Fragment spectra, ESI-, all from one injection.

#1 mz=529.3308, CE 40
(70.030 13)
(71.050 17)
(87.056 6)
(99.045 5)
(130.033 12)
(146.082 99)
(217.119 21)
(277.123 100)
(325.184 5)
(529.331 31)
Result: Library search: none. Ranked ion formulas (unconfirmed): C27H49N2O6S- 0.45. tR 553 s.

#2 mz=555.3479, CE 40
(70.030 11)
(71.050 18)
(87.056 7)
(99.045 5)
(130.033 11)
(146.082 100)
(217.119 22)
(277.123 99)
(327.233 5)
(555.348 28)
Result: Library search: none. Ranked ion formulas (unconfirmed): C29H51N2O6S- 0.11. tR 562 s.

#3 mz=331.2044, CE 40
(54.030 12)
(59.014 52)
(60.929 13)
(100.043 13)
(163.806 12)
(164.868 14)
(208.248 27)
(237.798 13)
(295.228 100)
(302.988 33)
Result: Best ion formula, uncertain: C18H32ClO3-. Some main peaks are unassigned, so the spectrum may be mixed. tR 562 s.

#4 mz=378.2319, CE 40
(59.994 3)
(62.025 3) = CH4NO2-
(69.983 3)
(79.957 14)
(80.965 5) = HO3S-
(106.981 11) = C2H3O3S-
(124.007 45) = C2H6NO3S-
(152.002 11) = C3H6NO4S-
(174.896 3)
(378.232 100) = C18H36NO5S- (precursor)
Result: C18H36NO5S-; most likely C18H37NO5S as [M-H]-. No structure assigned. tR 566 s.
Possible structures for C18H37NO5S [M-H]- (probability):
2-(16-hydroxyhexadecanoylamino)ethanesulfonic acid, O=C(CCCCCCCCCCCCCCCO)NCCS(=O)(=O)O 0.43
not listed 0.57

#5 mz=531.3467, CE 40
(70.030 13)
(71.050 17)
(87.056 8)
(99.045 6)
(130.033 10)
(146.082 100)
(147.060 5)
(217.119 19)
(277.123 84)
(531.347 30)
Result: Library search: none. Ranked ion formulas (unconfirmed): C27H51N2O6S- 0.67. If right, neutral C27H52N2O6S, [M-H]-. If C27H51N2O6S-: fragment formulas: 217.119 C9H17N2O4-, 147.060 C5H11N2OS-, 146.082 C6H12NO3-, 130.033 C5H8NOS-, 99.045 C5H7O2-, 87.056 C3H7N2O-, 71.050 C4H7O-, 70.030 C3H4NO-. tR 571 s.

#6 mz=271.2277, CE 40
(59.014 100) = C2H3O2-
(225.222 7) = C15H29O-
(271.228 77) = C16H31O3- (precursor)
Result: The ion is C16H31O3-. Class: Fatty Acyls. tR 571 s.

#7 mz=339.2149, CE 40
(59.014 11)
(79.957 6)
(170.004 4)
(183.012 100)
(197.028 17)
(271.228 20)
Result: The ion is C17H32NaO5-. Another ion of the same compound would help confirm this. The spectrum may be mixed. tR 572 s.

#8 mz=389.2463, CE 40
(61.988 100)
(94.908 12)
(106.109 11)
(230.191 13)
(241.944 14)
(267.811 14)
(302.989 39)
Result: The ion is C21H38ClO4-. Another ion of the same compound would help confirm this. Some main peaks are unassigned, so the spectrum may be mixed. tR 596 s.

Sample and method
Source: Mus musculus
Instrument: Thermo Q Exactive HF hybrid Orbitrap
This injection: treatment: cold exposure 4 C; material: brown adipose tissue; time: 2 days; genotype: wild type; method: negative mode, BEH C18
Project: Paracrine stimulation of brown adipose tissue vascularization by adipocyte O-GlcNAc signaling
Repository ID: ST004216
